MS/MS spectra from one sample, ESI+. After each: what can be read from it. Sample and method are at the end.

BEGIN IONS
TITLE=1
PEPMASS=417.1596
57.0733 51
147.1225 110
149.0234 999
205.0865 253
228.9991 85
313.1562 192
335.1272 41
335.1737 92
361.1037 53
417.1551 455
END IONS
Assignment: [M+H]+ of C21H30Cl2O4; a weak lead is CCCCCCCCCCCOC(=O)c1ccccc1C(=O)OCC(Cl)Cl or something close to it. Confidence 0.68. Observed at 5.3 min.
Peak formulas, by exact mass: 313.1562 C17H26ClO3+; 205.0865 C12H13O3+; 149.0234 C8H5O3+
Candidates for C21H30Cl2O4 [M+H]+, with the chance of each: CCCCCCCCCCCOC(=O)c1ccccc1C(=O)OCC(Cl)Cl: 68%; none of these: 32%

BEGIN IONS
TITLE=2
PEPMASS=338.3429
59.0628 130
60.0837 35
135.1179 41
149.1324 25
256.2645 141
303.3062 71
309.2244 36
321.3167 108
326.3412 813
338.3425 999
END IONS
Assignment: Ion C22H44NO+, likely [M+H]+ of C22H43NO; structure open. Confidence 0.92. Observed at 4.0 min.
Peak formulas, by exact mass: 338.3425 C22H44NO+ precursor; 321.3167 C22H41O+; 303.3062 C22H39+; 256.2645 C16H34NO+; 135.1179 C10H15+

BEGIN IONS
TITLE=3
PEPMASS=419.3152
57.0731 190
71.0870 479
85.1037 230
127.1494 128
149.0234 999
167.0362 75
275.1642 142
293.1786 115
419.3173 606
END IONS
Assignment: Composition C26H43O4+; not identified further. Likely class: Benzene and substituted derivatives. This scan alone may not settle the call. Confidence 0.97. Observed at 4.6 min.
Peak formulas, by exact mass: 419.3173 C26H43O4+ precursor; 275.1642 C17H23O3+; 149.0234 C8H5O3+; 127.1494 C9H19+

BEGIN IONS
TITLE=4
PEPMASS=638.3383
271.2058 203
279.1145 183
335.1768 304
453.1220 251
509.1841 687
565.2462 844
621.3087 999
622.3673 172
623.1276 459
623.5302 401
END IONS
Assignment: Best ion formula, uncertain: C33H54NO7P2+. Confidence 0.59. Observed at 4.7 min.
Peak formulas, by exact mass: 621.3087 C33H51O7P2+; 565.2462 C29H43O7P2+; 509.1841 C25H35O7P2+; 453.1220 C21H27O7P2+; 271.2058 C19H27O+
Candidates for C33H50O7P2 [M+NH4]+, with the chance of each: CC(C)(C)c1ccc(OP2OCC3(CO2)COP(=O)(Oc2ccc(C(C)(C)C)cc2C(C)(C)C)OC3)c(C(C)(C)C)c1: 39%; none of these: 61%

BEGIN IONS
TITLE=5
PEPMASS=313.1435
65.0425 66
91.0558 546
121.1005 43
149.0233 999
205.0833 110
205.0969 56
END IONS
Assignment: [M+H]+ of C19H20O4; probably Benzyl butyl phthalate, CCCCOC(=O)c1ccccc1C(=O)OCc1ccccc1 or a near isomer. This scan alone may not settle the call. Confidence 0.76. Observed at 5.2 min.
Peak formulas, by exact mass: 149.0233 C8H5O3+; 121.1005 C9H13+
Candidates for C19H20O4 [M+H]+, with the chance of each: Benzyl butyl phthalate, CCCCOC(=O)c1ccccc1C(=O)OCc1ccccc1: 39%; none of these: 61%

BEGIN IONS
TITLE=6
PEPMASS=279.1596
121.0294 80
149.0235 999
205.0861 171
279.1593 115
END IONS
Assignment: [M+H]+ of C16H22O4; a weak lead is Dibutyl phthalate, CCCCOC(=O)c1ccccc1C(=O)OCCCC or something close to it. Likely class: Benzene and substituted derivatives. Confidence 0.52. Observed at 5.1 min.
Peak formulas, by exact mass: 279.1593 C16H23O4+ precursor; 205.0861 C12H13O3+; 149.0235 C8H5O3+; 121.0294 C7H5O2+
Candidates for C16H22O4 [M+H]+, with the chance of each: Octyl hydrogen phthalate, CCCCCCCCOC(=O)c1ccccc1C(=O)O: 30%; Dibutyl phthalate, CCCCOC(=O)c1ccccc1C(=O)OCCCC: 13%; Diisobutyl phthalate, CC(C)COC(=O)c1ccccc1C(=O)OCC(C)C: 6%; Butyl isobutyl phthalate, CCCCOC(=O)c1ccccc1C(=O)OCC(C)C: 3%; none of these: 48%

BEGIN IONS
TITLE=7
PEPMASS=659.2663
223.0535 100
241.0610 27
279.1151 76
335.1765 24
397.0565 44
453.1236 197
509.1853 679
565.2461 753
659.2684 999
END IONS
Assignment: Ion C33H50KO7P2+, likely [M+K]+ of C33H50O7P2; structure open. Another ion of the same compound would help confirm this. Confidence 0.79. Observed at 4.6 min.

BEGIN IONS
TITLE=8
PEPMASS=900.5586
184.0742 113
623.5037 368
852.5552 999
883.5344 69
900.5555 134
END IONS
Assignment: Best ion formula, uncertain: C47H83NO13P+. Observed at 5.2 min.

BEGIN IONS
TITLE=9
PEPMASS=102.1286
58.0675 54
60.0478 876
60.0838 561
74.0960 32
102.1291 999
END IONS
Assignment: Best ion formula, uncertain: C6H16N+. Much of the strong signal is not assigned to this ion. Observed at 3.5 min.

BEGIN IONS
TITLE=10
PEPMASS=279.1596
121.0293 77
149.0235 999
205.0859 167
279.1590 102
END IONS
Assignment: [M+H]+ of C16H22O4; a weak lead is Dibutyl phthalate, CCCCOC(=O)c1ccccc1C(=O)OCCCC or something close to it. Likely class: Benzene and substituted derivatives. Confidence 0.52. Observed at 3.5 min.
Peak formulas, by exact mass: 279.1590 C16H23O4+ precursor; 205.0859 C12H13O3+; 149.0235 C8H5O3+; 121.0293 C7H5O2+
Candidates for C16H22O4 [M+H]+, with the chance of each: Dibutyl phthalate, CCCCOC(=O)c1ccccc1C(=O)OCCCC: 38%; Octyl hydrogen phthalate, CCCCCCCCOC(=O)c1ccccc1C(=O)O: 9%; Diisobutyl phthalate, CC(C)COC(=O)c1ccccc1C(=O)OCC(C)C: 9%; Butyl isobutyl phthalate, CCCCOC(=O)c1ccccc1C(=O)OCC(C)C: 8%; none of these: 36%

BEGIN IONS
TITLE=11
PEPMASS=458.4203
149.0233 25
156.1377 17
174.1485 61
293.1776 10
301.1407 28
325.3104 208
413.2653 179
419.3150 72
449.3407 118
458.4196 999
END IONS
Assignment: Best ion formula, uncertain: C27H56NO4+. Observed at 4.9 min.

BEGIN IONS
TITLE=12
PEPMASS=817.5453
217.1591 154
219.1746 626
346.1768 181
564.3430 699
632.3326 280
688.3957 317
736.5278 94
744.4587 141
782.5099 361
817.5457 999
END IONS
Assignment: Ion C48H73N4O7+, likely [M+NH4]+ of C48H69N3O7; structure open. Likely class: Benzene and substituted derivatives. Confidence 0.74. Observed at 5.3 min.
Peak formulas, by exact mass: 817.5457 C48H73N4O7+ precursor; 782.5099 C48H68N3O6+; 744.4587 C44H62N3O7+; 736.5278 C44H70N3O6+; 688.3957 C40H54N3O7+; 632.3326 C36H46N3O7+; 564.3430 C33H46N3O5+; 346.1768 C18H24N3O4+; 219.1746 C15H23O+; 217.1591 C15H21O+
Candidates for C48H69N3O7 [M+NH4]+, with the chance of each: CC(C)(C)c1cc(Cn2c(=O)n(Cc3cc(C(C)(C)C)c(O)c(C(C)(C)C)c3)c(=O)n(C(O)c3cc(C(C)(C)C)c(O)c(C(C)(C)C)c3)c2=O)cc(C(C)(C)C)c1O (in silico): 12%; CC(C)(C)c1cc(Cn2c(=O)n(Cc3cc(C(C)(C)C)c(O)c(C(C)(C)C)c3)c(=O)n(Cc3cc(C(C)(C)C)c(O)c(C(C)(C)CO)c3)c2=O)cc(C(C)(C)C)c1O (in silico): 4%; none of these: 84%

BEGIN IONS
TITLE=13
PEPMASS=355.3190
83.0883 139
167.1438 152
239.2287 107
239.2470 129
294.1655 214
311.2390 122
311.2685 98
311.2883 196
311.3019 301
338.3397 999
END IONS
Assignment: Formula: undetermined. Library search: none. Observed at 3.9 min.

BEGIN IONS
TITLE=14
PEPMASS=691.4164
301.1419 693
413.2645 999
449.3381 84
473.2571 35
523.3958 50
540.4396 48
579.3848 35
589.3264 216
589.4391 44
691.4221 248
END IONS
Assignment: Best ion formula, uncertain: C40H60NaO8+. Confidence 0.68. Observed at 3.6 min.
Peak formulas, by exact mass: 691.4221 C40H60NaO8+ precursor; 449.3381 C29H46NaO2+; 413.2645 C24H38NaO4+

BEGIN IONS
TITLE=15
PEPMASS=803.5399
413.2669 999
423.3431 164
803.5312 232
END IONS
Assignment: Best ion formula, uncertain: C48H76NaO8+. Likely class: Steroids and steroid derivatives. Confidence 0.62. Observed at 3.6 min.
Peak formulas, by exact mass: 423.3431 C24H48NaO4+

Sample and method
Sample origin: Mus musculus
Sex: male
Material: retinal tissue
Method: QTOF positive mode
Time: 1 year old
Study: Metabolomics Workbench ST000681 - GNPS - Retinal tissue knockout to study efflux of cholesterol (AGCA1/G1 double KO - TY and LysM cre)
Tags: Metabolomics Workbench, ST000681, MS analysis
